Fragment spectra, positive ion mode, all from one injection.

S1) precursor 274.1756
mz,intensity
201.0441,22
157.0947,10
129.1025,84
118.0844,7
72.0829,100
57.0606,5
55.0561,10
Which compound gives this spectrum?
The ion is C12H24N3O4+. This scan alone may not settle the call. Much of the strong signal is not assigned to this ion. Observed at 160 s.

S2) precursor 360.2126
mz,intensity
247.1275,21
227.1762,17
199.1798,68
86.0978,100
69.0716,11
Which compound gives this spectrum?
The ion is C16H30N3O6+. Observed at 160 s.

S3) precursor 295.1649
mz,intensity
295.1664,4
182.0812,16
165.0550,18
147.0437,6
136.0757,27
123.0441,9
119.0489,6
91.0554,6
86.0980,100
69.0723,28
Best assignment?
The ion is C15H23N2O4+. Much of the strong signal is not assigned to this ion. Observed at 161 s.

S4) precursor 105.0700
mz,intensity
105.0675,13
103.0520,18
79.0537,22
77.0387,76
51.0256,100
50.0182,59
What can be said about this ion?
The ion is C8H9+. This scan alone may not settle the call. Much of the strong signal is not assigned to this ion. Observed at 163 s.

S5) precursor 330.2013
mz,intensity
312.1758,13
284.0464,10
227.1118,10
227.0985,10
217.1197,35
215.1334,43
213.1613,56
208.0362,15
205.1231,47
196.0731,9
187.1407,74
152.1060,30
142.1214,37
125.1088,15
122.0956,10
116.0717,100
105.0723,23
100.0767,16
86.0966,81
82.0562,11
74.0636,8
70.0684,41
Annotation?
Ion formula probably C15H28N3O5+. Likely class: Carboxylic acids and derivatives. Estimated probability 0.61. Observed at 163 s.
Peak formulas, by exact mass: 217.1197: C9H17N2O4+; 213.1613: C11H21N2O2+; 205.1231: C13H17O2+; 122.0956: C8H12N+; 116.0717: C5H10NO2+; 100.0767: C5H10NO+; 86.0966: C5H12N+
Chance of each structure for C15H27N3O5 [M+H]+: 15% Ile-Thr-Pro, CCC(C)C(N)C(=O)NC(C(=O)N1CCCC1C(=O)O)C(C)O; 11% Thr-Ile-Pro, CCC(C)C(NC(=O)C(N)C(C)O)C(=O)N1CCCC1C(=O)O; 10% Leu-Thr-Pro, CC(C)CC(N)C(=O)NC(C(=O)N1CCCC1C(=O)O)C(C)O; 8% Thr-Leu-Pro, CC(C)CC(NC(=O)C(N)C(C)O)C(=O)N1CCCC1C(=O)O; 56% other

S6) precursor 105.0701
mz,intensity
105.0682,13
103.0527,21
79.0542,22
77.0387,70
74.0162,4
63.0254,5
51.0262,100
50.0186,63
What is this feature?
The ion is C8H9+. This scan alone may not settle the call. Much of the strong signal is not assigned to this ion. Observed at 164 s.

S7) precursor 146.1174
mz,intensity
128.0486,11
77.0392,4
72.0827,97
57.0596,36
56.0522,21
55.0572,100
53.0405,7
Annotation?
The ion is C7H16NO2+. Much of the strong signal is not assigned to this ion. Observed at 164 s.

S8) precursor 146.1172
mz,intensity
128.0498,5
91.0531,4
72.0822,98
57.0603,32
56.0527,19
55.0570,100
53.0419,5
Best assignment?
The ion is C7H16NO2+. Much of the strong signal is not assigned to this ion. Observed at 165 s.

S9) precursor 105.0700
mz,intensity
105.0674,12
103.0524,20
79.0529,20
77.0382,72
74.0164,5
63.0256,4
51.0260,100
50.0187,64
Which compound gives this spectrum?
The ion is C8H9+. This scan alone may not settle the call. Much of the strong signal is not assigned to this ion. Observed at 166 s.

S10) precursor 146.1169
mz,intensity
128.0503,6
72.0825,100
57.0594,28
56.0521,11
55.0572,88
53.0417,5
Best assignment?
Ion formula probably C7H16NO2+. This spectrum alone may not be enough to confirm it. Much of the strong signal is not assigned to this ion. Observed at 166 s.

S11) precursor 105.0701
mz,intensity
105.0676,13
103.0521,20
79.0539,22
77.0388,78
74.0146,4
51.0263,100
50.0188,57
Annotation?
The ion is C8H9+. This scan alone may not settle the call. Much of the strong signal is not assigned to this ion. Observed at 167 s.

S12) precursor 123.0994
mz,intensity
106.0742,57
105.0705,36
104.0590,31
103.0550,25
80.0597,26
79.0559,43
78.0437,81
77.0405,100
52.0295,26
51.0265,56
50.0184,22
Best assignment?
Ion formula probably C8H12N+. The selected precursor is its M+1 isotope peak. Observed at 167 s.

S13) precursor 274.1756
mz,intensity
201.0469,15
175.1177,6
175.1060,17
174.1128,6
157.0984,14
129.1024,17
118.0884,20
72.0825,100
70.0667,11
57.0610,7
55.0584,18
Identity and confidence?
Ion formula probably C12H24N3O4+. This scan alone may not settle the call. Much of the strong signal is not assigned to this ion. Observed at 167 s.

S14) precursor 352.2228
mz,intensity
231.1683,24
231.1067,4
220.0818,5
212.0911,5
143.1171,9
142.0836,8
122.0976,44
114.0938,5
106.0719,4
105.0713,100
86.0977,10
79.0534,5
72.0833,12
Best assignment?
By mass alone: 122.0976 C8H12N+, 86.0977 C5H12N+. No confident formula. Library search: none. Observed at 167 s.

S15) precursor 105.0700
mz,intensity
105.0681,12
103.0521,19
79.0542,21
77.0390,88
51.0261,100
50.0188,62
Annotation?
The ion is C8H9+. This scan alone may not settle the call. Much of the strong signal is not assigned to this ion. Observed at 168 s.

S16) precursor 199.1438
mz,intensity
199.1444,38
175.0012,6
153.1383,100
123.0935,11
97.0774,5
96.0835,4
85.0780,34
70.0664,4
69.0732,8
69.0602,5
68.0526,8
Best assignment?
Mass differences fit CH2O2 to 153.1383. By mass alone: 153.1383 C9H17N2+, 97.0774 C5H9N2+. No confident formula. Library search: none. Observed at 169 s.

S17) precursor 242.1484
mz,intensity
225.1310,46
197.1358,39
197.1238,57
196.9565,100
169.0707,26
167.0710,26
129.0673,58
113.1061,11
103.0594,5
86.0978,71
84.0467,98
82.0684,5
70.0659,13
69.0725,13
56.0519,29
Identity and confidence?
Ion formula probably C11H20N3O3+. This scan alone may not settle the call. Much of the strong signal is not assigned to this ion. Observed at 171 s.

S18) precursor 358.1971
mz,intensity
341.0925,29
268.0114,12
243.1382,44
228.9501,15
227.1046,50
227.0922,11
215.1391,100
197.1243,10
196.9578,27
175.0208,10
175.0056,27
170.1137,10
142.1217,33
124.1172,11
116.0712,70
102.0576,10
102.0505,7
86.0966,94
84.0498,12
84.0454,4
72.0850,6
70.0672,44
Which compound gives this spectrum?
Likely formula C16H27N3O6 ([M+H]+, ion C16H28N3O6+). Likely class: Polypeptides. This scan alone may not settle the call. Estimated probability 0.87. Observed at 172 s.
Peak formulas, by exact mass: 243.1382: C14H17N3O+•; 227.1046: C10H15N2O4+; 227.0922: C11H15O5+; 215.1391: C10H19N2O3+; 116.0712: C5H10NO2+; 86.0966: C5H12N+; 84.0454: C4H6NO+

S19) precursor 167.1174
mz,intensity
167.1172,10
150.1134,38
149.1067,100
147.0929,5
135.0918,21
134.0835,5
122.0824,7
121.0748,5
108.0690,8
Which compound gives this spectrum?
Likely formula C9H14N2O ([M+H]+, ion C9H15N2O+). This scan alone may not settle the call. Estimated probability 0.89. Observed at 172 s.
Peak formulas, by exact mass: 167.1172: C9H15N2O+ (precursor); 149.1067: C9H13N2+ (loss of H2O); 135.0918: C8H11N2+ (loss of CH4O)

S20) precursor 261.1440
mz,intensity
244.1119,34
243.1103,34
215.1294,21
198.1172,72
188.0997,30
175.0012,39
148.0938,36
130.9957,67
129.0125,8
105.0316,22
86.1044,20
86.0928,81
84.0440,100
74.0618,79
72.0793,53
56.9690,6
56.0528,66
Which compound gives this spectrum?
Likely formula C11H20N2O5 ([M+H]+, ion C11H21N2O5+). Much of the strong signal is not assigned to this ion. Observed at 172 s.

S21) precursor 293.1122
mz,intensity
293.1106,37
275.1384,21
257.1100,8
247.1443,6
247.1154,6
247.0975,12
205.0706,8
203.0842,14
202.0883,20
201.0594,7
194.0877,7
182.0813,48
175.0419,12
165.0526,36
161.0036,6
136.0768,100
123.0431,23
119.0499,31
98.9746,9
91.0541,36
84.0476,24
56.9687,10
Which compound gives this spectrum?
Ion formula probably C14H17N2O5+. Likely class: Carboxylic acids and derivatives. Estimated probability 0.89. Observed at 174 s.
Peak formulas, by exact mass: 293.1106: C14H17N2O5+ (precursor); 182.0813: C9H12NO3+; 136.0768: C8H10NO+; 123.0431: C7H7O2+; 119.0499: C8H7O+; 91.0541: C7H7+
Chance of each structure for C14H18N2O6 [M+H-H2O]+: 30% Glutamyltyrosine, NC(CCC(=O)NC(Cc1ccc(O)cc1)C(=O)O)C(=O)O; 9% alpha-Glutamyl-Tyrosine, NC(CCC(=O)O)C(=O)NC(Cc1ccc(O)cc1)C(=O)O; 61% other

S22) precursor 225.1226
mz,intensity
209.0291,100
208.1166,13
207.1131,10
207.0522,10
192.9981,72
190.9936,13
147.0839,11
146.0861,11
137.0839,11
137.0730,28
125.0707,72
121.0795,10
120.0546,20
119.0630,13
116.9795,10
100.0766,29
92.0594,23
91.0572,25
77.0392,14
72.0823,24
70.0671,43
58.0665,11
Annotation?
Ion formula probably C11H17N2O3+. Much of the strong signal is not assigned to this ion. Observed at 175 s.

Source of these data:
Source given for the study: vinegar
Instrument: Agilent 5977B,  TripleTOF5600
Sample: material: commercial vinegar
Data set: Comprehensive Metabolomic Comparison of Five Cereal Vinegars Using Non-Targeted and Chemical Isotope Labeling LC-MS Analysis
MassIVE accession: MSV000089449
